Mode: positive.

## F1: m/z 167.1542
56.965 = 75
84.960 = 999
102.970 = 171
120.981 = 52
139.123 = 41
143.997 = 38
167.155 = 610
Tentative composition C10H19N2+. This spectrum alone may not be enough to confirm it. Much of the strong signal is not assigned to this ion. Observed at 0.6 min.

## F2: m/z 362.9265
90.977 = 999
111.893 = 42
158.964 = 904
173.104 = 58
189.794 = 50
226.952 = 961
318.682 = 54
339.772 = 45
Reads as inorganic or metal-containing ion. Estimated probability 0.80. Observed at 1.2 min.

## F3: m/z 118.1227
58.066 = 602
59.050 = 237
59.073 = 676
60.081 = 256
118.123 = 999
Tentatively 2-methylcholine, CC(O)C[N+](C)(C)C (C6H16NO, [M]+). Likely class: Organonitrogen compounds. Estimated probability 0.64. Observed at 1.4 min.
Assigned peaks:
  58.066 C3H8N+
  59.050 C3H7O+
  60.081 C3H10N+
  118.123 C6H16NO+ precursor
Ranked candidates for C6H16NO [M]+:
  0.64 2-methylcholine, CC(O)C[N+](C)(C)C
  0.07 3-hydroxypropyl(trimethyl)azanium, C[N+](C)(C)CCCO
  0.29 none of these

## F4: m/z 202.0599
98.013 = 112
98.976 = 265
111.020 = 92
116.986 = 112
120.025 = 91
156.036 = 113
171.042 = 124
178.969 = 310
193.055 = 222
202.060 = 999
Formula: undetermined. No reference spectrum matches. Observed at 1.4 min.

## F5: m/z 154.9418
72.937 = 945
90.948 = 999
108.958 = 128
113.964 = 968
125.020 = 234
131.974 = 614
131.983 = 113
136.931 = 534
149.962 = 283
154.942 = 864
Reads as inorganic or metal-containing ion. Estimated probability 0.80. Observed at 1.4 min.

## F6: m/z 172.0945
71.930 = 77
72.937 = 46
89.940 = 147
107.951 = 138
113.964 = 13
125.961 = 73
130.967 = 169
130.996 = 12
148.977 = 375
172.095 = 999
Reads as inorganic or metal-containing ion. A better scan would help confirm this. Estimated probability 0.78. Observed at 1.5 min.

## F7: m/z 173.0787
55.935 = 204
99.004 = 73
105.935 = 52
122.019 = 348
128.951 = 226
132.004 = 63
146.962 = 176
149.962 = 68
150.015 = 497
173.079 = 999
Tentative composition C6H14NaO4+. This spectrum alone may not be enough to confirm it. Much of the strong signal is not assigned to this ion. Observed at 2.2 min.

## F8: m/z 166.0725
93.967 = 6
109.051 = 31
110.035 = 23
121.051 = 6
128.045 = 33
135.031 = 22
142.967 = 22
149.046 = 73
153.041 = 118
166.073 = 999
Ion C6H8N5O+, likely [M+H]+ of C6H7N5O; structure open. Observed at 2.8 min.

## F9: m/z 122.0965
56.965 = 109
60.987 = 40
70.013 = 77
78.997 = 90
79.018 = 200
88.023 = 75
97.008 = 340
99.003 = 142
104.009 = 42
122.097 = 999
Tentative composition C8H12N+. This spectrum alone may not be enough to confirm it. Observed at 4.6 min.

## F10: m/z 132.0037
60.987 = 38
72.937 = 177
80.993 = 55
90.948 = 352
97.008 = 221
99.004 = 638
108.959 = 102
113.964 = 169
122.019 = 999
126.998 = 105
Reads as inorganic or metal-containing ion. A better scan would help confirm this. Estimated probability 0.78. Observed at 12.0 min.

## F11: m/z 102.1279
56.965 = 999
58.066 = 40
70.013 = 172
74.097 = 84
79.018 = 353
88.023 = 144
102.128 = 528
Tentative composition C6H16N+. This spectrum alone may not be enough to confirm it. Much of the strong signal is not assigned to this ion. Observed at 13.6 min.

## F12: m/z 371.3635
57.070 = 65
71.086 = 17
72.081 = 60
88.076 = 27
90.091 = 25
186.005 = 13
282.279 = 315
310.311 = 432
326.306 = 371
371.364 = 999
Ion C22H47N2O2+, likely [M+H]+ of C22H46N2O2; structure open. Estimated probability 0.73. Observed at 17.1 min.
Assigned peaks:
  57.070 C4H9+
  72.081 C4H10N+
  88.076 C4H10NO+
  90.091 C4H12NO+
  282.279 C18H36NO+
  310.311 C20H40NO+
  326.306 C20H40NO2+
  371.364 C22H47N2O2+ precursor
Ranked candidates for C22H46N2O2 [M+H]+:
  0.17 N-[2-(2-hydroxyethylamino)ethyl]octadecanamide, CCCCCCCCCCCCCCCCCC(=O)NCCNCCO
  0.07 N-[2-(dimethylamino)ethyl]-N-(2-hydroxyethyl)hexadecanamide, CCCCCCCCCCCCCCCC(=O)N(CCO)CCN(C)C
  0.05 N,N-dimethyl-2-(octadecanoylamino)ethanamine oxide, CCCCCCCCCCCCCCCCCC(=O)NCC[N+](C)(C)[O-]
  0.71 none of these

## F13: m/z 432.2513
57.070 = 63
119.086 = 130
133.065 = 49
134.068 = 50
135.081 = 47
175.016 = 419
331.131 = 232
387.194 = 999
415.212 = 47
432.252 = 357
Losses from the precursor: C2H7N to 387.194. Ranked ion formulas (unconfirmed): C21H39NO6P+, score 0.54. Assuming C21H39NO6P+: fragments: 387.194 C19H32O6P+, 331.131 C15H24O6P+, 175.016 C6H8O4P+, 135.081 C9H11O+, 133.065 C9H9O+, 119.086 C9H11+, 57.070 C4H9+. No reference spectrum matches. Observed at 17.4 min.

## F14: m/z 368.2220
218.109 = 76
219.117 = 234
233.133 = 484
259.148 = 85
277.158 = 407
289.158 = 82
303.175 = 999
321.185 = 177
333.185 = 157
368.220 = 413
Tentative composition C23H30NO3+. Estimated probability 0.73. Observed at 17.9 min.
Assigned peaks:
  219.117 C17H15+
  233.133 C18H17+
  259.148 C20H19+
  289.158 C21H21O+
  303.175 C22H23O+
  321.185 C22H25O2+
  333.185 C23H25O2+
  368.220 C23H30NO3+ precursor

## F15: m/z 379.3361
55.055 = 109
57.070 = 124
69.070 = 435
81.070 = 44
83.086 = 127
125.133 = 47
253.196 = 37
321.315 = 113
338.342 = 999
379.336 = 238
Tentative composition C28H43+. A better scan would help confirm this. Observed at 18.1 min.

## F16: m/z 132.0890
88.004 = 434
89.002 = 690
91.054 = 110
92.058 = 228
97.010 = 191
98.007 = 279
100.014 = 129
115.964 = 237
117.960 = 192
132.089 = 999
Formula: undetermined. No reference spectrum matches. Observed at 18.4 min.

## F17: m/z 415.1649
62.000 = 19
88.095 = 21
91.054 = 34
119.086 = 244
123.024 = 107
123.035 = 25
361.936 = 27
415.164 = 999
Low-mass fragments fit 119.086 C9H11+, 91.054 C7H7+. Formula: undetermined. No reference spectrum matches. Observed at 18.6 min.

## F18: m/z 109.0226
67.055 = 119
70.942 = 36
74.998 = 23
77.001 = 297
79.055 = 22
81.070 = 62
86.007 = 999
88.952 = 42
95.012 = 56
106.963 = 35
Formula: undetermined. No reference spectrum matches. Observed at 18.6 min.

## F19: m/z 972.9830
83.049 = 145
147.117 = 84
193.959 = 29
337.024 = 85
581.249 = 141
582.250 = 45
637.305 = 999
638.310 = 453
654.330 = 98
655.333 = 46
Low-mass fragments fit 147.117 C11H15+, 83.049 C5H7O+. Formula: undetermined. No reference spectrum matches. Observed at 19.6 min.

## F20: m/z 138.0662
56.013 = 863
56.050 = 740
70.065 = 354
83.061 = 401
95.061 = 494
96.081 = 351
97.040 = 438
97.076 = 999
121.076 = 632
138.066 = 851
The ion is C6H8N3O+. Estimated probability 1.00. Observed at 20.0 min.
Assigned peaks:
  56.013 C2H2NO+
  56.050 C3H6N+
  70.065 C4H8N+
  83.061 C4H7N2+
  95.061 C5H7N2+
  97.040 C4H5N2O+
  138.066 C6H8N3O+ precursor

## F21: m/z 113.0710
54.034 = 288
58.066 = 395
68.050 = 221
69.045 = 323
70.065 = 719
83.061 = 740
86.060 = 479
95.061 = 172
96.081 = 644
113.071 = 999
Ion C5H9N2O+, likely [M+H]+ of C5H8N2O; structure open. Estimated probability 0.83. Observed at 20.1 min.
Assigned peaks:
  54.034 C3H4N+
  58.066 C3H8N+
  68.050 C4H6N+
  69.045 C3H5N2+
  70.065 C4H8N+
  83.061 C4H7N2+
  86.060 C4H8NO+
  95.061 C5H7N2+
  113.071 C5H9N2O+ precursor

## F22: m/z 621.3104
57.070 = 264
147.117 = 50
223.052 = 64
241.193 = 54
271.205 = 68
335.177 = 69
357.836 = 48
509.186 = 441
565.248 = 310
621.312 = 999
Ion C33H51O7P2+, likely [M+H]+ of C33H50O7P2; structure open. A better scan would help confirm this. Estimated probability 0.88. Observed at 21.8 min.
Assigned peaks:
  57.070 C4H9+
  147.117 C11H15+
  223.052 C11H12O3P+
  271.205 C19H27O+
  509.186 C25H35O7P2+
  565.248 C29H43O7P2+
  621.312 C33H51O7P2+ precursor
Ranked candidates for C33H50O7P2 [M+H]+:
  0.30 CC(C)(C)c1ccc(OP2OCC3(CO2)COP(=O)(Oc2ccc(C(C)(C)C)cc2C(C)(C)C)OC3)c(C(C)(C)C)c1
  0.70 none of these

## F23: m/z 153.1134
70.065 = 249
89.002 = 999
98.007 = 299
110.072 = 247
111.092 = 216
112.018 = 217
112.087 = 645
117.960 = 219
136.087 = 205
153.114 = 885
The ion is C7H13N4+. Observed at 21.9 min.

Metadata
Sample origin: Camellia sinensis
MS platform: Thermo Q-Exactive Focus
Material: dark tea leaves
Study: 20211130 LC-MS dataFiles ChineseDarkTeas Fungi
